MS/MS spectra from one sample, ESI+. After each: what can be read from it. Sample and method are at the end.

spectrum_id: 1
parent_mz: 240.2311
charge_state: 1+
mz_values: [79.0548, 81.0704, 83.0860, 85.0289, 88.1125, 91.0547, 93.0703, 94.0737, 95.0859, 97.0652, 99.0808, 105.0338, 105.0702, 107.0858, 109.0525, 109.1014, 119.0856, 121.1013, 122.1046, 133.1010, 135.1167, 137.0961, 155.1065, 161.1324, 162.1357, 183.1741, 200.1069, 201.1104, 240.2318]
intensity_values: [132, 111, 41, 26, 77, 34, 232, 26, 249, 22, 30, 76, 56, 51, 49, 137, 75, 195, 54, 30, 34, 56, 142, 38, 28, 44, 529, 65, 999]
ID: Ion formula probably C15H30NO+. Possibly formed in the source. Retention time: 4.3 min.
Annotated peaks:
- 240.2318 precursor
- 183.1741 C12H23O+
- 121.1013 C9H13+
- 119.0856 C9H11+
- 109.1014 C8H13+
- 107.0858 C8H11+
- 105.0702 C8H9+
- 99.0808 C6H11O+
- 97.0652 C6H9O+
- 95.0859 C7H11+
- 93.0703 C7H9+
- 91.0547 C7H7+
- 88.1125 C5H14N+
- 83.0860 C6H11+
- 81.0704 C6H9+
- 79.0548 C6H7+

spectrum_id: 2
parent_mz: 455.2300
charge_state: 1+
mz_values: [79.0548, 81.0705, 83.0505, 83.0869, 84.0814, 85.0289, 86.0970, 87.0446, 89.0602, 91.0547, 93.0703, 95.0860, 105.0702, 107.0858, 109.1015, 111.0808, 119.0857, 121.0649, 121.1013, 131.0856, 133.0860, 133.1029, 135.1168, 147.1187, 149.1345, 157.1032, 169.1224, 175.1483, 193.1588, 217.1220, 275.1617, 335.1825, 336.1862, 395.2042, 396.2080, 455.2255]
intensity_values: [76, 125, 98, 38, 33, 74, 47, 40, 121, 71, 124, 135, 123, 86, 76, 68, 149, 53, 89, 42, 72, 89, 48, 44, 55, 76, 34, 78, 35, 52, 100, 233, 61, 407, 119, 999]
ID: Low-mass fragments fit 135.1168 C10H15+, 131.0856 C10H11+, 121.1013 C9H13+, 119.0857 C9H11+, 111.0808 C7H11O+, 109.1015 C8H13+, 107.0858 C8H11+, 105.0702 C8H9+, 95.0860 C7H11+, 93.0703 C7H9+, 91.0547 C7H7+, 89.0602 C4H9O2+, 87.0446 C4H7O2+, 86.0970 C5H12N+, 85.0289 C4H5O2+, 84.0814 C5H10N+, 81.0705 C6H9+, 79.0548 C6H7+. No confident formula. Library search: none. Retention time: 4.3 min.

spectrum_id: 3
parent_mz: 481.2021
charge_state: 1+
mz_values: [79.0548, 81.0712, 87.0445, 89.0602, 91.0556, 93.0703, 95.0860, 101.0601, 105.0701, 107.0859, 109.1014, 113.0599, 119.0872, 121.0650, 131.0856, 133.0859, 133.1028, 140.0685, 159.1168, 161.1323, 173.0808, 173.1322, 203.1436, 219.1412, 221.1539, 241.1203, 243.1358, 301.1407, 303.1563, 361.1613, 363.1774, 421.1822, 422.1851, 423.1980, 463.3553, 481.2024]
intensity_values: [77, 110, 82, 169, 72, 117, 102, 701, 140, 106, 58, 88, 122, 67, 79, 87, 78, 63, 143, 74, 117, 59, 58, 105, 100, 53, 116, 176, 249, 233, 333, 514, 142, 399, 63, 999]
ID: C22H34NaO10+; most likely C22H34O10 as [M+Na]+. No structure assigned. Another ion of the same compound would help confirm this. Retention time: 4.3 min.
Annotated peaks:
- 481.2024 precursor
- 423.1980 C20H32NaO8+
- 421.1822 C20H30NaO8+
- 363.1774 C18H28NaO6+
- 361.1613 C18H26NaO6+
- 303.1563 C16H24NaO4+
- 301.1407 C16H22NaO4+
- 243.1358 C14H20NaO2+
- 241.1203 C14H18NaO2+
- 221.1539 C14H21O2+
- 203.1436 C14H19O+
- 173.1322 C13H17+
- 173.0808 C8H13O4+
- 161.1323 C12H17+
- 159.1168 C12H15+
- 131.0856 C10H11+
- 121.0650 C8H9O+
- 113.0599 C6H9O2+
- 109.1014 C8H13+
- 107.0859 C8H11+
- 105.0701 C8H9+
- 101.0601 C5H9O2+
- 95.0860 C7H11+
- 93.0703 C7H9+
- 89.0602 C4H9O2+
- 87.0445 C4H7O2+
- 79.0548 C6H7+

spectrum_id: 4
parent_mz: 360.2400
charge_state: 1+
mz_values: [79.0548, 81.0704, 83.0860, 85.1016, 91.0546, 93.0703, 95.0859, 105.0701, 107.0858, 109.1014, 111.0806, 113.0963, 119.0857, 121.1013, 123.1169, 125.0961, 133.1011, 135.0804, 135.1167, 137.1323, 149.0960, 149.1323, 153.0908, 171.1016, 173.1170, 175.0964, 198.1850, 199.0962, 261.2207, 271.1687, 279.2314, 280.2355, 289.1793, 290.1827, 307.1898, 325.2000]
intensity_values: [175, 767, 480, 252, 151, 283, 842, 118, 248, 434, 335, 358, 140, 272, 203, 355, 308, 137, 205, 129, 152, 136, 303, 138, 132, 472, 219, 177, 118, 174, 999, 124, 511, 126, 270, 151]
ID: Ion formula probably C18H34NO6+. Retention time: 4.3 min.
Annotated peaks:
- 325.2000 C18H29O5+
- 307.1898 C18H27O4+
- 289.1793 C18H25O3+
- 271.1687 C18H23O2+
- 199.0962 C10H15O4+
- 198.1850 C12H24NO+
- 175.0964 C8H15O4+
- 173.1170 C9H17O3+
- 171.1016 C9H15O3+
- 153.0908 C9H13O2+
- 149.1323 C11H17+
- 149.0960 C10H13O+
- 137.1323 C10H17+
- 135.1167 C10H15+
- 135.0804 C9H11O+
- 125.0961 C8H13O+
- 123.1169 C9H15+
- 121.1013 C9H13+
- 119.0857 C9H11+
- 113.0963 C7H13O+
- 111.0806 C7H11O+
- 109.1014 C8H13+
- 107.0858 C8H11+
- 105.0701 C8H9+
- 95.0859 C7H11+
- 93.0703 C7H9+
- 91.0546 C7H7+
- 85.1016 C6H13+
- 83.0860 C6H11+
- 81.0704 C6H9+
- 79.0548 C6H7+

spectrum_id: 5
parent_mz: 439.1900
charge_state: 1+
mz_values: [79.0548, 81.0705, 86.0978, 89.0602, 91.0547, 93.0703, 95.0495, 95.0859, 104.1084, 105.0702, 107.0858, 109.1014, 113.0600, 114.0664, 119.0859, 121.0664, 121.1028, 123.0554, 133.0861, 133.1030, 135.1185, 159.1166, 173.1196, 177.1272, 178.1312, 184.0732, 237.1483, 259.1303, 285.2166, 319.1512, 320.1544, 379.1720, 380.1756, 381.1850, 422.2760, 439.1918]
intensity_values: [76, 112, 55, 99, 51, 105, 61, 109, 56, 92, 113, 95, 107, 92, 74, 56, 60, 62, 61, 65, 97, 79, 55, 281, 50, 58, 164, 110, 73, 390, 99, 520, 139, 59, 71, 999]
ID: Low-mass fragments fit 159.1166 C12H15+, 119.0859 C9H11+, 109.1014 C8H13+, 107.0858 C8H11+, 105.0702 C8H9+, 95.0859 C7H11+, 95.0495 C6H7O+, 93.0703 C7H9+, 91.0547 C7H7+, 89.0602 C4H9O2+, 81.0705 C6H9+, 79.0548 C6H7+. No confident formula. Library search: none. Retention time: 4.3 min.

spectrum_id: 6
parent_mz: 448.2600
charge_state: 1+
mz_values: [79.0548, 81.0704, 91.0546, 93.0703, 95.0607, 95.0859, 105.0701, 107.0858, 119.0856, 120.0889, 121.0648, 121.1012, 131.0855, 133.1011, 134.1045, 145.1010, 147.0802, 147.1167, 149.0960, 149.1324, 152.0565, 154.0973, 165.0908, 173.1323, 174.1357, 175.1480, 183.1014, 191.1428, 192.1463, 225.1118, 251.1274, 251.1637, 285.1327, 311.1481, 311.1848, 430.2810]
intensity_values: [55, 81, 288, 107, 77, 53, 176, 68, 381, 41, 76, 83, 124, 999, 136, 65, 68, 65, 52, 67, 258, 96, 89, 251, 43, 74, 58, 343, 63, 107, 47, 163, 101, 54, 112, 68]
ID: Low-mass fragments fit 173.1323 C13H17+, 154.0973 C7H12N3O+, 149.1324 C11H17+, 147.1167 C11H15+, 145.1010 C11H13+, 131.0855 C10H11+, 121.1012 C9H13+, 119.0856 C9H11+, 107.0858 C8H11+, 105.0701 C8H9+, 95.0859 C7H11+, 95.0607 C5H7N2+, 93.0703 C7H9+, 91.0546 C7H7+, 81.0704 C6H9+, 79.0548 C6H7+. No confident formula. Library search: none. Retention time: 4.4 min.

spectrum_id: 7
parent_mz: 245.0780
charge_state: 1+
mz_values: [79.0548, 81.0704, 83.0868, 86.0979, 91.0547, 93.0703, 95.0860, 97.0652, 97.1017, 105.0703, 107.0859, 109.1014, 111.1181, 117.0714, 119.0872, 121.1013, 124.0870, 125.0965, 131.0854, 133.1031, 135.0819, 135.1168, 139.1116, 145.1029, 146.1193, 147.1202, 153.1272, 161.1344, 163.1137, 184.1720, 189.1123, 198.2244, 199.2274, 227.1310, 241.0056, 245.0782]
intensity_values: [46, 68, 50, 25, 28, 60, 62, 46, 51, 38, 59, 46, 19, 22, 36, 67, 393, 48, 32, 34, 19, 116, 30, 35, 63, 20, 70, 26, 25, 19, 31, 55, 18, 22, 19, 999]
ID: Ion formula probably C12H14NaO4+. Retention time: 4.4 min.

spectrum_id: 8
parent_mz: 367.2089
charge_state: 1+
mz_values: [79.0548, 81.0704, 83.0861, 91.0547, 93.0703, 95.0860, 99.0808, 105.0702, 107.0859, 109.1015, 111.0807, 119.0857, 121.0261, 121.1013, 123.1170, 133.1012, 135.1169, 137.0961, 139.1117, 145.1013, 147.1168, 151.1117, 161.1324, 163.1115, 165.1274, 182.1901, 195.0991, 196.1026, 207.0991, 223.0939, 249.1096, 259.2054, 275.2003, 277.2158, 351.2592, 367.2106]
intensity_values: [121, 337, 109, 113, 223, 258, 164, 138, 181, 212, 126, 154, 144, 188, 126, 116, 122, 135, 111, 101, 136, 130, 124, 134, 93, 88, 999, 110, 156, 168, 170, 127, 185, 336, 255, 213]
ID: Ion formula probably C18H32NaO6+. Retention time: 4.4 min.
Annotated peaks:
- 367.2106 precursor
- 275.2003 C18H27O2+
- 249.1096 C12H18NaO4+
- 223.0939 C10H16NaO4+
- 207.0991 C10H16NaO3+
- 195.0991 C9H16NaO3+
- 165.1274 C11H17O+
- 163.1115 C11H15O+
- 161.1324 C12H17+
- 151.1117 C10H15O+
- 147.1168 C11H15+
- 145.1013 C11H13+
- 139.1117 C9H15O+
- 137.0961 C9H13O+
- 135.1169 C10H15+
- 123.1170 C9H15+
- 121.1013 C9H13+
- 121.0261 C5H6NaO2+
- 119.0857 C9H11+
- 111.0807 C7H11O+
- 109.1015 C8H13+
- 107.0859 C8H11+
- 105.0702 C8H9+
- 99.0808 C6H11O+
- 95.0860 C7H11+
- 93.0703 C7H9+
- 91.0547 C7H7+
- 83.0861 C6H11+
- 81.0704 C6H9+
- 79.0548 C6H7+

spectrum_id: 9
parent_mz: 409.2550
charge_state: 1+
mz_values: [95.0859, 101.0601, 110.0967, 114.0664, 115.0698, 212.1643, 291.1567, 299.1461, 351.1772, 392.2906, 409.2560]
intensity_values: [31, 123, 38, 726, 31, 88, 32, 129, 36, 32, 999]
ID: Low-mass fragments fit 110.0967 C7H12N+, 101.0601 C5H9O2+. No confident formula. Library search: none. Retention time: 4.4 min.

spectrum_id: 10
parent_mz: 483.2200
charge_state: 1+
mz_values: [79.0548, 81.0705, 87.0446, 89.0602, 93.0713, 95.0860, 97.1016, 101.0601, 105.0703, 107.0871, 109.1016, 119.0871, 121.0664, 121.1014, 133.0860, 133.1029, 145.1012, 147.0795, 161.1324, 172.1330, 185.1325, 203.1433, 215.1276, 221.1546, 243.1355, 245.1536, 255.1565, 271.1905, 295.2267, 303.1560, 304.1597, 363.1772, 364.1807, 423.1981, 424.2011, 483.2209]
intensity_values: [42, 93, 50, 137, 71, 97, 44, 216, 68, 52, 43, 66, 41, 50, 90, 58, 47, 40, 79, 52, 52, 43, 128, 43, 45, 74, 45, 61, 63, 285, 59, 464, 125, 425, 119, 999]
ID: C22H36NaO10+; most likely C22H36O10 as [M+Na]+. No structure assigned. Retention time: 4.4 min.
Annotated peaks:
- 483.2209 precursor
- 423.1981 C20H32NaO8+
- 363.1772 C18H28NaO6+
- 303.1560 C16H24NaO4+
- 271.1905 C15H27O4+
- 255.1565 C12H24NaO4+
- 245.1536 C16H21O2+
- 243.1355 C14H20NaO2+
- 221.1546 C14H21O2+
- 215.1276 C11H19O4+
- 203.1433 C14H19O+
- 185.1325 C14H17+
- 161.1324 C12H17+
- 145.1012 C11H13+
- 121.1014 C9H13+
- 109.1016 C8H13+
- 105.0703 C8H9+
- 101.0601 C5H9O2+
- 97.1016 C7H13+
- 95.0860 C7H11+
- 89.0602 C4H9O2+
- 87.0446 C4H7O2+
- 81.0705 C6H9+
- 79.0548 C6H7+

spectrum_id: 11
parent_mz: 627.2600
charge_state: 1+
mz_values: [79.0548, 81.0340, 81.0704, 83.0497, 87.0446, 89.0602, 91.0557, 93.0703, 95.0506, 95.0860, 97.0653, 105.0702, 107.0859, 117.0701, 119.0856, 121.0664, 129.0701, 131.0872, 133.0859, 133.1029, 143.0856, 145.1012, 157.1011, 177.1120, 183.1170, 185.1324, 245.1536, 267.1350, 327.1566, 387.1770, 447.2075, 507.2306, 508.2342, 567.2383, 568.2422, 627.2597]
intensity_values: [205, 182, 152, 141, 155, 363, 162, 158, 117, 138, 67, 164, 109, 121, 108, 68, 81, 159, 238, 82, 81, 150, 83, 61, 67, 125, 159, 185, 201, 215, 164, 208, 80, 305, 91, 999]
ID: Neutral losses: C2H4O2 to 567.2383. Low-mass fragments fit 157.1011 C12H13+, 145.1012 C11H13+, 143.0856 C11H11+, 129.0701 C10H9+, 119.0856 C9H11+, 117.0701 C9H9+, 107.0859 C8H11+, 105.0702 C8H9+, 97.0653 C6H9O+, 95.0860 C7H11+, 93.0703 C7H9+, 89.0602 C4H9O2+, 87.0446 C4H7O2+, 83.0497 C5H7O+, 81.0704 C6H9+, 81.0340 C5H5O+, 79.0548 C6H7+. No confident formula. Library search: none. Retention time: 4.4 min.

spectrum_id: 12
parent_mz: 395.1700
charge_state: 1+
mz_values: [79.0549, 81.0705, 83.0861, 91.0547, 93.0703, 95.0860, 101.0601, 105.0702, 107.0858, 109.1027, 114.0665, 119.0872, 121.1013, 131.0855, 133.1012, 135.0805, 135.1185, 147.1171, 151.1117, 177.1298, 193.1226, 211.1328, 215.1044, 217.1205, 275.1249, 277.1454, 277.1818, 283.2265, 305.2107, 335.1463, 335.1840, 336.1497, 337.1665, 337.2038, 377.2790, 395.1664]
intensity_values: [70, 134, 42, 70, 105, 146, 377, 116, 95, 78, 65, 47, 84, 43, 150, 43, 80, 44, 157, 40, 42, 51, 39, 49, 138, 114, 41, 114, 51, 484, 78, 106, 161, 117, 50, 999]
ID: Low-mass fragments fit 147.1171 C11H15+, 131.0855 C10H11+, 121.1013 C9H13+, 107.0858 C8H11+, 105.0702 C8H9+, 101.0601 C5H9O2+, 95.0860 C7H11+, 93.0703 C7H9+, 91.0547 C7H7+, 83.0861 C6H11+, 81.0705 C6H9+, 79.0549 C6H7+. No confident formula. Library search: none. Retention time: 4.4 min.

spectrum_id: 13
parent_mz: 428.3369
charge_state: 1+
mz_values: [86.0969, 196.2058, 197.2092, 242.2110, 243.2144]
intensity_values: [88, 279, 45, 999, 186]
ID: Ion formula probably C24H46NO5+. This scan alone may not settle the call. Retention time: 4.4 min.
Annotated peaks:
- 242.2110 C14H28NO2+
- 196.2058 C13H26N+
- 86.0969 C5H12N+

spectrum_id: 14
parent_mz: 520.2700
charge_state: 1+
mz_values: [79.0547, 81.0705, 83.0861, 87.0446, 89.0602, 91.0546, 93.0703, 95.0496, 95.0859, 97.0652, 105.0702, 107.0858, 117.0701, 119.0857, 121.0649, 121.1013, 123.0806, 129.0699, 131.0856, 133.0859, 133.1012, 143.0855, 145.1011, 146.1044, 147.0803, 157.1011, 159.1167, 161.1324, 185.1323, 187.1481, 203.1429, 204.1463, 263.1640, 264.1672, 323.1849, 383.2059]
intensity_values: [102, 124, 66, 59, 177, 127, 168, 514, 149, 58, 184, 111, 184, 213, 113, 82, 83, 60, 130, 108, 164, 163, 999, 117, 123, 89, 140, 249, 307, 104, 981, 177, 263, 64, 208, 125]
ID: Low-mass fragments fit 161.1324 C12H17+, 159.1167 C12H15+, 157.1011 C12H13+, 145.1011 C11H13+, 143.0855 C11H11+, 131.0856 C10H11+, 129.0699 C10H9+, 121.1013 C9H13+, 119.0857 C9H11+, 117.0701 C9H9+, 107.0858 C8H11+, 105.0702 C8H9+, 97.0652 C6H9O+, 95.0859 C7H11+, 95.0496 C6H7O+, 93.0703 C7H9+, 91.0546 C7H7+, 89.0602 C4H9O2+, 87.0446 C4H7O2+, 83.0861 C6H11+, 81.0705 C6H9+, 79.0547 C6H7+. No confident formula. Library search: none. Retention time: 4.5 min.

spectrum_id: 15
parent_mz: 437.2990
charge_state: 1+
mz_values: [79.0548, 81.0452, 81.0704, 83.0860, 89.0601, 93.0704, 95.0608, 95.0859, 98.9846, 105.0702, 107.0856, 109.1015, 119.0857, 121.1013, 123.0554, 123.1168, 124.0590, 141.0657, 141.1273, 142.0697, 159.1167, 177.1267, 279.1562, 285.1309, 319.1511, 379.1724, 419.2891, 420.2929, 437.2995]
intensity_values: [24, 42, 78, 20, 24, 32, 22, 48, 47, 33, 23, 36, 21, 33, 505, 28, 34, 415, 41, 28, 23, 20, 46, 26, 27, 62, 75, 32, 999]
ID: C24H41N2O5+; most likely C24H40N2O5 as [M+H]+. No structure assigned. Retention time: 4.5 min.
Annotated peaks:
- 437.2995 precursor
- 419.2891 C24H39N2O4+
- 177.1267 C12H17O+
- 159.1167 C12H15+
- 141.1273 C9H17O+
- 141.0657 C6H9N2O2+
- 123.1168 C9H15+
- 123.0554 C6H7N2O+
- 121.1013 C9H13+
- 119.0857 C9H11+
- 109.1015 C8H13+
- 107.0856 C8H11+
- 105.0702 C8H9+
- 95.0859 C7H11+
- 95.0608 C5H7N2+
- 93.0704 C7H9+
- 83.0860 C6H11+
- 81.0704 C6H9+
- 81.0452 C4H5N2+
- 79.0548 C6H7+

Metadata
Species: Homo sapiens
Acquired on: Q Exactive
Preparation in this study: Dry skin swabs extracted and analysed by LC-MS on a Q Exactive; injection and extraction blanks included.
Time: 16 days since placement
Clinical group: post rupture
Material: skin swab, left hip (dry swab)
Data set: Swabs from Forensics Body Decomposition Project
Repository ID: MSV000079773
